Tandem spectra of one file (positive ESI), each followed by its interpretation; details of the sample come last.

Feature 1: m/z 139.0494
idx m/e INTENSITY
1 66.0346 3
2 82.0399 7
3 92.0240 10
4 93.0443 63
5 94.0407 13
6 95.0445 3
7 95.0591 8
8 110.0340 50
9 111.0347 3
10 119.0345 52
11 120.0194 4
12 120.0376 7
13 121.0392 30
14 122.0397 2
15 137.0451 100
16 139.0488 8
Likely Urocanic acid, O=C(O)C=Cc1cnc[nH]1 (C6H6N2O2, [M+H]+). Some main peaks are unassigned, so the spectrum may be mixed. It comes off at 0.4 min.

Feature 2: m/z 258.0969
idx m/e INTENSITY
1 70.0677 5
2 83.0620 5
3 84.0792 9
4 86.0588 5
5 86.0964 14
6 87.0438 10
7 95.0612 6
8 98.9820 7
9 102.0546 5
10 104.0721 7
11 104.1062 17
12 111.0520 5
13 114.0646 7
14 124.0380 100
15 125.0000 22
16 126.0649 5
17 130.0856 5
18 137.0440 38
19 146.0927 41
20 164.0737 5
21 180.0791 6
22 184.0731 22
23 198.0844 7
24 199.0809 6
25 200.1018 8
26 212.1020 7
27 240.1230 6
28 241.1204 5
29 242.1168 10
Best ion formula, uncertain: C11H16NO6+. It comes off at 0.4 min.
Peak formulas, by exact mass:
  m/z 184.0731 C9H12O4+•
  m/z 137.0440 C4H9O5+ (loss of C7H7NO)
  m/z 130.0856 C6H12NO2+ (loss of C5H4O4)
  m/z 124.0380 C6H6NO2+ (loss of C5H10O4)
  m/z 102.0546 C4H8NO2+ (loss of C7H8O4)
  m/z 87.0438 C4H7O2+ (loss of C7H9NO4)
  m/z 86.0964 C5H12N+ (loss of C6H4O6)
  m/z 86.0588 C4H8NO+ (loss of C7H8O5)
Possible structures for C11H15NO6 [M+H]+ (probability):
  3-[2-[2-(2,5-dioxopyrrol-1-yl)ethoxy]ethoxy]propanoic acid, O=C(O)CCOCCOCCN1C(=O)C=CC1=O: 0.44
  none of these: 0.56

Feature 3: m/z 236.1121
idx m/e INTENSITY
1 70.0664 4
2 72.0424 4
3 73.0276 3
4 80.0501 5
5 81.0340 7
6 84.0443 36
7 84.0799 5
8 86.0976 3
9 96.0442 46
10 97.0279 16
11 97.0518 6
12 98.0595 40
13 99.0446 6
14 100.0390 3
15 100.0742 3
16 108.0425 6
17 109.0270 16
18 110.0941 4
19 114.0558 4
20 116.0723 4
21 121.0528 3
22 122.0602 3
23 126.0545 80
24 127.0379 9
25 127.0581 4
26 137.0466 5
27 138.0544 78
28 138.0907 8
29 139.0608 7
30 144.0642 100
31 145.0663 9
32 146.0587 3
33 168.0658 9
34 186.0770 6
[M+H]+ of C9H17NO6; best candidate, uncertain: Methyl 2-acetamido-2-deoxy-glucopyranoside, COC1OC(CO)C(O)C(O)C1NC(C)=O. Likely class: Organooxygen compounds. It comes off at 0.6 min.
Peak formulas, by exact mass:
  m/z 168.0658 C8H10NO3+ (loss of CH8O3)
  m/z 144.0642 C6H10NO3+ (loss of C3H8O3)
  m/z 138.0907 C8H12NO+ (loss of CH6O5)
  m/z 138.0544 C7H8NO2+ (loss of C2H10O4)
  m/z 127.0379 C6H7O3+ (loss of C3H11NO3)
  m/z 126.0545 C6H8NO2+ (loss of C3H10O4)
  m/z 109.0270 C6H5O2+ (loss of C3H13NO4)
  m/z 99.0446 C5H7O2+ (loss of C4H11NO4)
  m/z 98.0595 C5H8NO+ (loss of C4H10O5)
  m/z 97.0279 C5H5O2+ (loss of C4H13NO4)
  m/z 96.0442 C5H6NO+ (loss of C4H12O5)
  m/z 84.0799 C5H10N+ (loss of C4H8O6)
  m/z 84.0443 C4H6NO+ (loss of C5H12O5)
  m/z 81.0340 C5H5O+ (loss of C4H13NO5)
  m/z 80.0501 C5H6N+ (loss of C4H12O6)
Possible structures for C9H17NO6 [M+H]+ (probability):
  Methyl 2-acetamido-2-deoxy-glucopyranoside, COC1OC(CO)C(O)C(O)C1NC(C)=O: 0.53
  COC1C(O)C(CO)OC(O)C1NC(C)=O: 0.12
  none of these: 0.35

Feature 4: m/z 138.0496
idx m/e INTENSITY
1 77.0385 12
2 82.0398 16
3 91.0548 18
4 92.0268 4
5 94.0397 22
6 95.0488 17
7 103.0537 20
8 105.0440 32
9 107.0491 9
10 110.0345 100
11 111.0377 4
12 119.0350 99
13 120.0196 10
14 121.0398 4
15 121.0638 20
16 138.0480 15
Low-mass fragments fit 91.0548 C7H7+, 77.0385 C6H5+. It comes off at 0.6 min.

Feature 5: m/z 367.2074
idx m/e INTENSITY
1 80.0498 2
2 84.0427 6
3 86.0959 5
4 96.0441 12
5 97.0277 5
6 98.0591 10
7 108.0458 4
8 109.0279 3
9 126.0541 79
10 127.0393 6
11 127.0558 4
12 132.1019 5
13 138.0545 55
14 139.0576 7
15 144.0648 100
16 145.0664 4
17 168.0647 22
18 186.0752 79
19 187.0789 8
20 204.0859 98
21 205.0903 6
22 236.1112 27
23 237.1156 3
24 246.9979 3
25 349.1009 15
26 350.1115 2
Ranked ion formulas (unconfirmed): C15H31N2O8+, score 0.19. Low-mass fragments fit 144.0648 C6H10NO3+, 127.0393 C6H7O3+, 86.0959 C5H12N+. It comes off at 0.6 min.

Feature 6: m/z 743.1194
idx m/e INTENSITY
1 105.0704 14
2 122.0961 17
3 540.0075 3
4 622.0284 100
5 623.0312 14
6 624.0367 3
Low-mass fragments fit 122.0961 C8H12N+, 105.0704 C8H9+. It comes off at 1.7 min.

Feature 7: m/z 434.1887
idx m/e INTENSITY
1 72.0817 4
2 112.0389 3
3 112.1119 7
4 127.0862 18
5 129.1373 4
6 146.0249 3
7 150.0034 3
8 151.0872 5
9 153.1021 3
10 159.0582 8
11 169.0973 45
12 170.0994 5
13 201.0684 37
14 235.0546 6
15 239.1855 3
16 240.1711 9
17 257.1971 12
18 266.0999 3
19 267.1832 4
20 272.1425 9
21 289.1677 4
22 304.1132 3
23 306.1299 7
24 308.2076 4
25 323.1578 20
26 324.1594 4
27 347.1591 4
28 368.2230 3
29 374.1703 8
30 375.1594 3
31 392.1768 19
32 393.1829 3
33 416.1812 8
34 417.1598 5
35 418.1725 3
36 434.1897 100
Likely formula C17H31N5O4S2 ([M+H]+, ion C17H32N5O4S2+). It comes off at 1.9 min.
Peak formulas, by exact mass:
  m/z 434.1897 C17H32N5O4S2+ (precursor)
  m/z 417.1598 C17H29N4O4S2+ (loss of NH3)
  m/z 392.1768 C15H30N5O3S2+ (loss of C2H2O)
  m/z 308.2076 C15H26N5O2+ (loss of C2H6O2S2)
  m/z 306.1299 C12H24N3O2S2+ (loss of C5H8N2O2)
  m/z 304.1132 C12H22N3O2S2+ (loss of C5H10N2O2)
  m/z 289.1677 C12H25N4O2S+ (loss of C5H7NO2S)
  m/z 272.1425 C12H22N3O2S+ (loss of C5H10N2O2S)
  m/z 267.1832 C10H27N4O2S+ (loss of C7H5NO2S)
  m/z 257.1971 C12H25N4O2+ (loss of C5H7NO2S2)
  m/z 239.1855 C12H23N4O+ (loss of C5H9NO3S2)
  m/z 169.0973 C8H13N2O2+
  m/z 159.0582 C6H11N2OS+
  m/z 153.1021 C8H13N2O+
  m/z 129.1373 C7H17N2+
  m/z 127.0862 C6H11N2O+
  m/z 112.1119 C7H14N+
  m/z 112.0389 C5H6NO2+

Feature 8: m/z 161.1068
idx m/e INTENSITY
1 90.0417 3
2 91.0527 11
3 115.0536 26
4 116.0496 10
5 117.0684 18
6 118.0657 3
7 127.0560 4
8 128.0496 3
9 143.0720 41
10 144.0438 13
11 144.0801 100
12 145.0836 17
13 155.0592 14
Likely Tryptamine, NCCc1c[nH]c2ccccc12 (C10H12N2, [M+H]+). It comes off at 3.4 min.
Peak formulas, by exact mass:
  m/z 144.0801 C10H10N+ (loss of NH3)
  m/z 143.0720 C10H9N+•
  m/z 117.0684 C9H9+ (loss of CH4N2)
  m/z 116.0496 C8H6N+ (loss of C2H7N)
  m/z 115.0536 C9H7+ (loss of CH6N2)
Possible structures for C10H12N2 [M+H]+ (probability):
  Tryptamine, NCCc1c[nH]c2ccccc12: 0.82
  none of these: 0.18

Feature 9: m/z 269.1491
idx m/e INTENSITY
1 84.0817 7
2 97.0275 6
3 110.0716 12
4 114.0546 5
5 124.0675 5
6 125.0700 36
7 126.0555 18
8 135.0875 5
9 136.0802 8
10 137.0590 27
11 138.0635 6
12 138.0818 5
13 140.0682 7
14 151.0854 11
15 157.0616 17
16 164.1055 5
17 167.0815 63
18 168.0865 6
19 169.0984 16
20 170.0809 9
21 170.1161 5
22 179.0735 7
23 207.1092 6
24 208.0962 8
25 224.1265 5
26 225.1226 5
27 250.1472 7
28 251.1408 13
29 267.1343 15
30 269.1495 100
Best ion formula, uncertain: C13H21N2O4+. It comes off at 3.5 min.
Peak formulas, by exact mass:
  m/z 269.1495 C13H21N2O4+ (precursor)
  m/z 225.1226 C11H17N2O3+ (loss of C2H4O)
  m/z 224.1265 C12H18NO3+ (loss of CH3NO)
  m/z 208.0962 C11H14NO3+ (loss of C2H7NO)
  m/z 170.1161 C9H16NO2+ (loss of C4H5NO2)
  m/z 170.0809 C8H12NO3+ (loss of C5H9NO)
  m/z 167.0815 C8H11N2O2+ (loss of C5H10O2)
  m/z 164.1055 C10H14NO+ (loss of C3H7NO3)
  m/z 151.0854 C8H11N2O+ (loss of C5H10O3)
  m/z 137.0590 C8H9O2+ (loss of C5H12N2O2)
  m/z 125.0700 C6H9N2O+ (loss of C7H12O3)
  m/z 114.0546 C5H8NO2+ (loss of C8H13NO2)
  m/z 97.0275 C5H5O2+ (loss of C8H16N2O2)
Possible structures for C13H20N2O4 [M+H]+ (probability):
  Cc1ncc(CO)c(CNC(C(=O)O)C(C)C)c1O: 0.11
  none of these: 0.89

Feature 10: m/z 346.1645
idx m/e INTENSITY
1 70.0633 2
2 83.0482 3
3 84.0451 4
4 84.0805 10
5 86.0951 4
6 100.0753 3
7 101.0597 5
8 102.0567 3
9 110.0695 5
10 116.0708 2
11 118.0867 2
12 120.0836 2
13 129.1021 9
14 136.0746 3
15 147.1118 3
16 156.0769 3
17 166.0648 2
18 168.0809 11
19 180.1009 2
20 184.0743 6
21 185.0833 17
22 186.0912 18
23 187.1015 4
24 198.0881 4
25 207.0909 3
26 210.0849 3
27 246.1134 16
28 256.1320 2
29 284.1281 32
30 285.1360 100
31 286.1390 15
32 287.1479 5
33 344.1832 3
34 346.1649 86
Low-mass fragments fit 129.1021 C6H13N2O+, 84.0805 C5H10N+. It comes off at 3.5 min.

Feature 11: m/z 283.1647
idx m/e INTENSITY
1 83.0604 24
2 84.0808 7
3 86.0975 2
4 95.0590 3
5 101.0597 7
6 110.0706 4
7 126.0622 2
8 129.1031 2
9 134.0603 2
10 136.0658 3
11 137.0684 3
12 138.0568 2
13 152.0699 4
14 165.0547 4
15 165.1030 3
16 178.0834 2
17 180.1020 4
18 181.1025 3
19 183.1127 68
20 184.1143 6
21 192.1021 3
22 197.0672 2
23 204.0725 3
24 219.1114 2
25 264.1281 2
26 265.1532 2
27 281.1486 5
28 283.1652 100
Ranked ion formulas (unconfirmed): C14H23N2O4+, score 0.89. If right, neutral C14H22N2O4, [M+H]+. Assuming C14H23N2O4+: main product ions: 192.1021 C11H14NO2+, 183.1127 C9H15N2O2+, 180.1020 C10H14NO2+, 165.0547 C9H9O3+, 152.0699 C8H10NO2+, 101.0597 C5H9O2+, 95.0590 C5H7N2+, 84.0808 C5H10N+, 83.0604 C4H7N2+. It comes off at 3.5 min.

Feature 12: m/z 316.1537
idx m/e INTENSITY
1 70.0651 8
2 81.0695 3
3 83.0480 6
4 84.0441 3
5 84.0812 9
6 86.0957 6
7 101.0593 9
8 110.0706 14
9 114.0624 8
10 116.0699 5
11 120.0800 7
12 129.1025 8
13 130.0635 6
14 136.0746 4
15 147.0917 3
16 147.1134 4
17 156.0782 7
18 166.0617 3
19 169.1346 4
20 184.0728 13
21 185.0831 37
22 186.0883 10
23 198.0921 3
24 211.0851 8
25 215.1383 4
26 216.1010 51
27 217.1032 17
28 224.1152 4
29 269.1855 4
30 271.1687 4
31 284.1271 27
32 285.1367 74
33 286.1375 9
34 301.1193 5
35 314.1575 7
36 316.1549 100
Neutral losses: CH4O to 284.1271. Low-mass fragments fit 129.1025 C6H13N2O+, 120.0800 C8H10N+, 116.0699 C5H10NO2+, 110.0706 C5H8N3+, 86.0957 C5H12N+, 84.0812 C5H10N+, 70.0651 C4H8N+. It comes off at 3.6 min.

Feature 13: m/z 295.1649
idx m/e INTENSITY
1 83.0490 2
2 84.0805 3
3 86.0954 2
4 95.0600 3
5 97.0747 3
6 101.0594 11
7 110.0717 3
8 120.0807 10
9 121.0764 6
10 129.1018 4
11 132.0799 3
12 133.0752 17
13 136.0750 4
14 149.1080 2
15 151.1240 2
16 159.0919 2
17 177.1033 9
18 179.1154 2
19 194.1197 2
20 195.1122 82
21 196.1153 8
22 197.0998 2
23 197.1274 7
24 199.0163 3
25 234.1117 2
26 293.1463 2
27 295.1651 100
Best ion formula, uncertain: C15H23N2O4+. It comes off at 3.7 min.
Peak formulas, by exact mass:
  m/z 295.1651 C15H23N2O4+ (precursor)
  m/z 197.1274 C10H17N2O2+ (loss of C5H6O2)
  m/z 195.1122 C10H15N2O2+ (loss of C5H8O2)
  m/z 136.0750 C8H10NO+ (loss of C7H13NO3)
  m/z 133.0752 C8H9N2+ (loss of C7H14O4)
  m/z 129.1018 C6H13N2O+ (loss of C9H10O3)
  m/z 121.0764 C7H9N2+ (loss of C8H14O4)
  m/z 120.0807 C8H10N+ (loss of C7H13NO4)
  m/z 101.0594 C5H9O2+ (loss of C10H14N2O2)
  m/z 95.0600 C5H7N2+

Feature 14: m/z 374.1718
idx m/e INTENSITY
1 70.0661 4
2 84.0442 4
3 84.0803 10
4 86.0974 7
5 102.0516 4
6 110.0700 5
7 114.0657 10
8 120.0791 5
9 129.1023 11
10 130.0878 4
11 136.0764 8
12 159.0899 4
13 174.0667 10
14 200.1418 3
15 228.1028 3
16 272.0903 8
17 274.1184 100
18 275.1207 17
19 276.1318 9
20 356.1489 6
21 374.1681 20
Low-mass fragments fit 129.1023 C6H13N2O+, 84.0803 C5H10N+. It comes off at 3.7 min.

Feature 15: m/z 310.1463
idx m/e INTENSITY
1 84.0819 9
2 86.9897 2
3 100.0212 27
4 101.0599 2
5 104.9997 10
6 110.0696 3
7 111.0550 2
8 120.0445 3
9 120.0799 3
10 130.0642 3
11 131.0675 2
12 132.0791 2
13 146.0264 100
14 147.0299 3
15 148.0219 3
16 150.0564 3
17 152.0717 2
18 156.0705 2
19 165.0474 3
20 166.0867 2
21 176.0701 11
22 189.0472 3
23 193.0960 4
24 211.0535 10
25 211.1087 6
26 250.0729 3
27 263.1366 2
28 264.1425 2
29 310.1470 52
Best ion formula, uncertain: C16H24NO3S+. A better scan would help confirm this. It comes off at 3.7 min.
Peak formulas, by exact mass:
  m/z 310.1470 C16H24NO3S+ (precursor)
  m/z 176.0701 C10H10NO2+ (loss of C6H14OS)
  m/z 146.0264 C5H8NO2S+ (loss of C11H16O)
  m/z 104.9997 C3H5O2S+
  m/z 100.0212 C4H6NS+
Possible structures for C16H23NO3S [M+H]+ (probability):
  CCC(C)(C)c1ccc(OCC2NC(C(=O)O)CS2)cc1: 0.21
  Cc1ccc(C(C)(C)C)c(OCC2NC(C(=O)O)CS2)c1: 0.04
  none of these: 0.75

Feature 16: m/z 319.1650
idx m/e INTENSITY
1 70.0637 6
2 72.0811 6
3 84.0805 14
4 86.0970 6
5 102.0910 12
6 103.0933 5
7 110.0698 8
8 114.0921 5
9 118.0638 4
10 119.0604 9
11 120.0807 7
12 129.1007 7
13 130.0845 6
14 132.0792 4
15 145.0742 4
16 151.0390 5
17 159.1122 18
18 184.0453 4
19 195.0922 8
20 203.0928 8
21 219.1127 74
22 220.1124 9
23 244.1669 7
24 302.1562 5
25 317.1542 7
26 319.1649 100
Best ion formula, uncertain: C17H23N2O4+. It comes off at 3.7 min.
Peak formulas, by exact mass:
  m/z 319.1649 C17H23N2O4+ (precursor)
  m/z 220.1124 C16H14N+ (loss of CH9NO4)
  m/z 219.1127 C12H15N2O2+ (loss of C5H8O2)
  m/z 203.0928 C12H13NO2+•
  m/z 159.1122 C7H15N2O2+ (loss of C10H8O2)
  m/z 151.0390 C8H7O3+ (loss of C9H16N2O)
  m/z 132.0792 C9H10N+ (loss of C8H13NO4)
  m/z 129.1007 C6H13N2O+ (loss of C11H10O3)
  m/z 120.0807 C8H10N+ (loss of C9H13NO4)
  m/z 119.0604 C7H7N2+
  m/z 118.0638 C8H8N+
  m/z 102.0910 C5H12NO+
  m/z 86.0970 C5H12N+
  m/z 84.0805 C5H10N+
  m/z 72.0811 C4H10N+

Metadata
Source: Rattus norvegicus
Mass spectrometer: impact
Preparation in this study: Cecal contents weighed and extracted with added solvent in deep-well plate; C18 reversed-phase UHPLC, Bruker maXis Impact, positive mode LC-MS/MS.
Material: cecal content
Method: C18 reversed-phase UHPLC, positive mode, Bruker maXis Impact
